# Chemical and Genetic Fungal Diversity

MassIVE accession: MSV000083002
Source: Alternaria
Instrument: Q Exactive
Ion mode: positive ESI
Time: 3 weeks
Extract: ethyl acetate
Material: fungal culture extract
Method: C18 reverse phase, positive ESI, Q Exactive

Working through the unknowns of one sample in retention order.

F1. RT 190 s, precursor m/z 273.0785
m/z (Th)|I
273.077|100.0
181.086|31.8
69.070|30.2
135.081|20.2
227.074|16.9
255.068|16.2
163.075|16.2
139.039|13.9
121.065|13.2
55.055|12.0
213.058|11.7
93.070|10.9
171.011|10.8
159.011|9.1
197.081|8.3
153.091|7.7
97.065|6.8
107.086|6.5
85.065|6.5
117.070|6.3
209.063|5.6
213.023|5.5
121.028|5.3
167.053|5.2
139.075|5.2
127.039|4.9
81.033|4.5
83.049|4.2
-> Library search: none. Tentative formulas, best first: C12H17O5S+ (100% of fragment height). Losses from the precursor: H2O to 255.068, CH2O2 to 227.074, C2H4O2 to 213.058, CH2O2 + H2O to 209.063. By mass alone: 139.039 C7H7O3+, 135.081 C9H11O+, 127.039 C6H7O3+, 121.065 C8H9O+, 117.070 C9H9+, 107.086 C8H11+, 97.065 C6H9O+, 93.070 C7H9+, 85.065 C5H9O+, 83.049 C5H7O+, 81.033 C5H5O+, 69.070 C5H9+, 55.055 C4H7+.

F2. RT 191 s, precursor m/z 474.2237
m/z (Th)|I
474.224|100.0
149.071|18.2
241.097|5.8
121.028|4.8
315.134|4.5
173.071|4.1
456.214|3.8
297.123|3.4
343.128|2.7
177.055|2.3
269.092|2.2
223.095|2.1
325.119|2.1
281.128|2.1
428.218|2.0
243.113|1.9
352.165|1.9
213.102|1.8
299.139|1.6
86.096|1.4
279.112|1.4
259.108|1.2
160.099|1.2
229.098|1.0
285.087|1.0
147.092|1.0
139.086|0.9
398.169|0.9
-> Tentative composition C24H32N3O7+.
Peak formulas, by exact mass: 86.096 = C5H12N+; 121.028 = C7H5O2+; 139.086 = C7H11N2O+; 147.092 = C9H11N2+; 149.071 = C8H9N2O+; 173.071 = C10H9N2O+; 177.055 = C10H9O3+; 213.102 = C13H13N2O+; 223.095 = C10H13N3O3+•; 229.098 = C13H13N2O2+; 241.097 = C14H13N2O2+; 243.113 = C14H15N2O2+; 259.108 = C14H15N2O3+; 269.092 = C15H13N2O3+; 279.112 = C17H15N2O2+; 281.128 = C17H17N2O2+; 285.087 = C15H13N2O4+; 297.123 = C17H17N2O3+; 299.139 = C17H19N2O3+; 315.134 = C17H19N2O4+; 325.119 = C18H17N2O4+; 343.128 = C18H19N2O5+; 352.165 = C20H22N3O3+; 428.218 = C23H30N3O5+ loss of CH2O2; 456.214 = C24H30N3O6+ loss of H2O; 474.224 = C24H32N3O7+ precursor

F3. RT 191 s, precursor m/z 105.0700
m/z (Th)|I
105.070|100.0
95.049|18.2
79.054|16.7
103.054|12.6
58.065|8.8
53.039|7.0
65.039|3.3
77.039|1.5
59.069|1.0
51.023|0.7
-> The ion is C8H9+.

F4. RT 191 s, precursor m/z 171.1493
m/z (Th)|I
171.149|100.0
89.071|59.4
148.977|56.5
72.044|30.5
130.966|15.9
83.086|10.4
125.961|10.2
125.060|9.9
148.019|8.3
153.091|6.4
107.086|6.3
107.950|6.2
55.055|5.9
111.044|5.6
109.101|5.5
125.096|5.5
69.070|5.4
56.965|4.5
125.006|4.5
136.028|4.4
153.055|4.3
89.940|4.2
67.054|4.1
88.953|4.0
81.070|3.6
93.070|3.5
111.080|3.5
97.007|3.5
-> Tentatively 3-Cyclohexyl-1,1-dimethylurea, CN(C)C(=O)NC1CCCCC1 (C9H18N2O, [M+H]+).

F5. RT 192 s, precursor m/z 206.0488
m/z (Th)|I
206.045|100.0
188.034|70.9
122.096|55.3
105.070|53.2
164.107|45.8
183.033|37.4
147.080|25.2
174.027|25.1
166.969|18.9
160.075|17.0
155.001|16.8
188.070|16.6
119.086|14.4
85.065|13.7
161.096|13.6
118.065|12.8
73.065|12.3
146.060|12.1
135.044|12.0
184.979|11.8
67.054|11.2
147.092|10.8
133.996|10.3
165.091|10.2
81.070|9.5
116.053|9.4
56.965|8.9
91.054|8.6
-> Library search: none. No confident formula. By mass alone: 118.065 C8H8N+, 91.054 C7H7+, 85.065 C5H9O+, 81.070 C6H9+, 73.065 C4H9O+, 67.054 C5H7+.

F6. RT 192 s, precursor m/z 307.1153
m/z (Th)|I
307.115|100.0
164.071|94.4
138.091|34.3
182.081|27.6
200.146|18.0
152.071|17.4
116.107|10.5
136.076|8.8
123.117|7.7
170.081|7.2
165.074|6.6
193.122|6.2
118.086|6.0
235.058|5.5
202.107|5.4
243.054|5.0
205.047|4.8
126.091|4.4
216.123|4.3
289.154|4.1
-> The ion is C14H20NaO6+. This scan alone may not settle the call. Some main peaks are unassigned, so the spectrum may be mixed.

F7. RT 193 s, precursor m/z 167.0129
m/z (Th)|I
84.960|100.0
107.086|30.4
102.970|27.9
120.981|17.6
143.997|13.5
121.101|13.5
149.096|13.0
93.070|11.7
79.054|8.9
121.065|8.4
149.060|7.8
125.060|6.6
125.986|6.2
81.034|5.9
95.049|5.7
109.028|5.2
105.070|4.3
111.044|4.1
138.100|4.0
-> Likely inorganic or metal-containing ion. This scan alone may not settle the call.

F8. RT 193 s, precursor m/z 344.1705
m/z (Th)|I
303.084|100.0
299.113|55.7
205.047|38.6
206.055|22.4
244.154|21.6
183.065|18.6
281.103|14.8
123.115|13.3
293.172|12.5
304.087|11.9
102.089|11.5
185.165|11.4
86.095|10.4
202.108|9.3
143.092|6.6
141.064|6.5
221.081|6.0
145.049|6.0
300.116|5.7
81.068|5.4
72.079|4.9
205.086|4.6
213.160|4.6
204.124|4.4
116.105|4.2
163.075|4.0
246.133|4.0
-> Tentative composition C16H26NO7+. This ion alone may not settle the call. Some main peaks are unassigned, so the spectrum may be mixed.

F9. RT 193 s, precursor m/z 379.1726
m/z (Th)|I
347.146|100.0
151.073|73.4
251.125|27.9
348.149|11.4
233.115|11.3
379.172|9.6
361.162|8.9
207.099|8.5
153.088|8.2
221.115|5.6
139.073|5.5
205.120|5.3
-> Tentative composition C18H28NaO7+. This ion alone may not settle the call.
Peak formulas, by exact mass: 139.073 = C6H12NaO2+; 151.073 = C7H12NaO2+; 153.088 = C7H14NaO2+; 205.120 = C11H18NaO2+; 207.099 = C10H16NaO3+; 221.115 = C11H18NaO3+; 233.115 = C12H18NaO3+; 251.125 = C12H20NaO4+; 347.146 = C17H24NaO6+ loss of CH4O; 361.162 = C18H26NaO6+ loss of H2O; 379.172 = C18H28NaO7+ precursor

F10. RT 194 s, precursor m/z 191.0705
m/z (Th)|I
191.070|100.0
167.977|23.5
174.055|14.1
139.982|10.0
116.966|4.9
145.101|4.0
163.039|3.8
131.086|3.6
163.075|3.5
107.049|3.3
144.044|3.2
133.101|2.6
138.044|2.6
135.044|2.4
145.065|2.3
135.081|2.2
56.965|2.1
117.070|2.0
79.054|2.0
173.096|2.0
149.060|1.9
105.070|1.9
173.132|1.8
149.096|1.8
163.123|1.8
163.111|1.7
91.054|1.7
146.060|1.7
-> Tentative composition C11H11O3+. This scan alone may not settle the call.

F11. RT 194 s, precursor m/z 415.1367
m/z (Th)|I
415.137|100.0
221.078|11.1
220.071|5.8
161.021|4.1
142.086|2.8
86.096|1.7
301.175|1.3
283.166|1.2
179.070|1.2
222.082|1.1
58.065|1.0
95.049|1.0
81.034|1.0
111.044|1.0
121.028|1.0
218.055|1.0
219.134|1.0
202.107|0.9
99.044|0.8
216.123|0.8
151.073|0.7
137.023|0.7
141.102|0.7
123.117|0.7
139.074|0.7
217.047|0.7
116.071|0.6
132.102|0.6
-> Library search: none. Tentative formulas, best first: C18H19N6O6+ (92% of fragment height). By mass alone: 142.086 C7H12NO2+, 141.102 C7H13N2O+, 132.102 C6H14NO2+, 123.117 C9H15+, 116.071 C5H10NO2+, 111.044 C6H7O2+, 99.044 C5H7O2+, 95.049 C6H7O+, 86.096 C5H12N+, 81.034 C5H5O+, 58.065 C3H8N+.

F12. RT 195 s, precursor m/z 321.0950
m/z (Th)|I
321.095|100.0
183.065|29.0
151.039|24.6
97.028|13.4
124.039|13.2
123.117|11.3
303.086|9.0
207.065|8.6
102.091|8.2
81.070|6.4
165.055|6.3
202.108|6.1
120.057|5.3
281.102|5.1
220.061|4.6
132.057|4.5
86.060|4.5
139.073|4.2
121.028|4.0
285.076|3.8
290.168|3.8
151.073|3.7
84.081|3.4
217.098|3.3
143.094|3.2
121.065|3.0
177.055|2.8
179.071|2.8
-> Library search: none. No confident formula. By mass alone: 124.039 C6H6NO2+, 123.117 C9H15+, 121.065 C8H9O+, 102.091 C5H12NO+, 97.028 C5H5O2+, 86.060 C4H8NO+, 84.081 C5H10N+, 81.070 C6H9+.

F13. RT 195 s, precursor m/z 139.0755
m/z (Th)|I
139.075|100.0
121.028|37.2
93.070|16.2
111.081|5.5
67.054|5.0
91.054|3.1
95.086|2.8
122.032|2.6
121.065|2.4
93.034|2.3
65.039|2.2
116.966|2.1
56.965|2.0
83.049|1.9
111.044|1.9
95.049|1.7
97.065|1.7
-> The ion is C8H11O2+. May be an in-source fragment.

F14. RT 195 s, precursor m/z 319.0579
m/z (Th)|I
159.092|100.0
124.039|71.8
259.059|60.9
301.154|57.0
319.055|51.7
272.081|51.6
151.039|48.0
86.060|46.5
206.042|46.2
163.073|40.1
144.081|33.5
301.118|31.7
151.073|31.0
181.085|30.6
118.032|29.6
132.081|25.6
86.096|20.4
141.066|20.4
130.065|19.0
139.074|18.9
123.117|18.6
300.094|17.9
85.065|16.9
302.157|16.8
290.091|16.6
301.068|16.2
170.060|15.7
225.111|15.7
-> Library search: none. No confident formula. By mass alone: 159.092 C10H11N2+, 144.081 C10H10N+, 141.066 C6H9N2O2+, 132.081 C9H10N+, 130.065 C9H8N+, 124.039 C6H6NO2+, 123.117 C9H15+, 86.096 C5H12N+, 86.060 C4H8NO+, 85.065 C5H9O+.

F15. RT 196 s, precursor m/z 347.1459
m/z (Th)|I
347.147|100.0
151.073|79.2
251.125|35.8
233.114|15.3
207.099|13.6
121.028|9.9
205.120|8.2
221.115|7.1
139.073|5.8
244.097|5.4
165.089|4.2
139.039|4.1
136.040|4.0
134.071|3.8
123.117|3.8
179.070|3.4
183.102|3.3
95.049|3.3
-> Tentative composition C17H24NaO6+. This scan alone may not settle the call.
Peak formulas, by exact mass: 95.049 = C6H7O+; 121.028 = C7H5O2+; 123.117 = C9H15+; 139.039 = C7H7O3+; 139.073 = C6H12NaO2+; 151.073 = C7H12NaO2+; 165.089 = C8H14NaO2+; 179.070 = C10H11O3+; 183.102 = C10H15O3+; 205.120 = C11H18NaO2+; 207.099 = C10H16NaO3+; 221.115 = C11H18NaO3+; 233.114 = C12H18NaO3+; 251.125 = C12H20NaO4+ loss of C5H4O2; 347.147 = C17H24NaO6+ precursor

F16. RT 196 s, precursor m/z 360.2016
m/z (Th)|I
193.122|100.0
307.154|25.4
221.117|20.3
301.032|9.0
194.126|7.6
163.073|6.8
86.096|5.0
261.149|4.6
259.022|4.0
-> C17H30NO7+; most likely C17H26O7 as [M+NH4]+. No structure assigned.
Peak formulas, by exact mass: 193.122 = C12H17O2+; 261.149 = C16H21O3+ loss of CH9NO4; 307.154 = C17H23O5+ loss of 2 H2O + NH3

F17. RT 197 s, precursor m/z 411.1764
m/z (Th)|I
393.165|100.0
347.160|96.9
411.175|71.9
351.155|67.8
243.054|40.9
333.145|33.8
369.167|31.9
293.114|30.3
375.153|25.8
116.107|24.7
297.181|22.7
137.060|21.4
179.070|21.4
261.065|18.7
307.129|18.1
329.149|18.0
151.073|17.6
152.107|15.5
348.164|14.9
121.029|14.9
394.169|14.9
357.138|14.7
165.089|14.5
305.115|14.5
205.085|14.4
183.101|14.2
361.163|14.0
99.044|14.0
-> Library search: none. Tentative formulas, best first: C19H27N2O8+ (78% of fragment height). If right, neutral C19H26N2O8, [M+H]+. Assuming C19H27N2O8+: peaks explained: 393.165 C19H25N2O7+, 369.167 C17H25N2O7+, 351.155 C17H23N2O6+, 347.160 C18H23N2O5+, 333.145 C17H21N2O5+, 329.149 C18H21N2O4+, 307.129 C15H19N2O5+, 297.181 C15H25N2O4+, 293.114 C14H17N2O5+, 205.085 C12H13O3+, 183.101 C10H15O3+, 179.070 C10H11O3+, 152.107 C9H14NO+, 137.060 C8H9O2+, 121.029 C7H5O2+, 116.107 C6H14NO+, 99.044 C5H7O2+. Losses from the precursor: C2H2O to 369.167, C2H4O2 to 351.155, CH2O2 + H2O to 347.160.

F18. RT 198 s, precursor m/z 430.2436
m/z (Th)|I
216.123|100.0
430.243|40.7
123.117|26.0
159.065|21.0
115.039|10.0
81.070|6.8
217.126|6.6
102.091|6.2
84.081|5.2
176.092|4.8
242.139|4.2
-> [M+H]+ of C21H35NO8, probably COC(=O)CCC(=O)OCCN1C(C)(C)CC(OC(=O)CCC(=O)OC)CC1(C)C.
Peak formulas, by exact mass: 81.070 = C6H9+; 84.081 = C5H10N+ tetrahydropyridinium (piperidine type); 102.091 = C5H12NO+; 115.039 = C5H7O3+ (piece *C(=O)CCC(=O)OC); 123.117 = C9H15+; 159.065 = C7H11O4+ (piece *CCOC(=O)CCC(=O)OC); 176.092 = C7H14NO4+; 216.123 = C10H18NO4+; 242.139 = C12H20NO4+; 430.243 = C21H36NO8+ precursor
Structure candidates for C21H35NO8 [M+H]+, most likely first: COC(=O)CCC(=O)OCCN1C(C)(C)CC(OC(=O)CCC(=O)OC)CC1(C)C, p=0.78; other, p=0.22

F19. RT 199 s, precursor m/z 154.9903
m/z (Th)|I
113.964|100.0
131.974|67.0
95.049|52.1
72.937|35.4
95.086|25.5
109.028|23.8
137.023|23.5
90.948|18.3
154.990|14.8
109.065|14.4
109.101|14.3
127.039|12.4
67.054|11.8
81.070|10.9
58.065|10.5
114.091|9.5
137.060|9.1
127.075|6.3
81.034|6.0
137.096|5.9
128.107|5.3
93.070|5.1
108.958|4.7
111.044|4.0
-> Probably not a sample metabolite as such: iron adduct ion, FeC4H7N2O+. This scan alone may not settle the call.
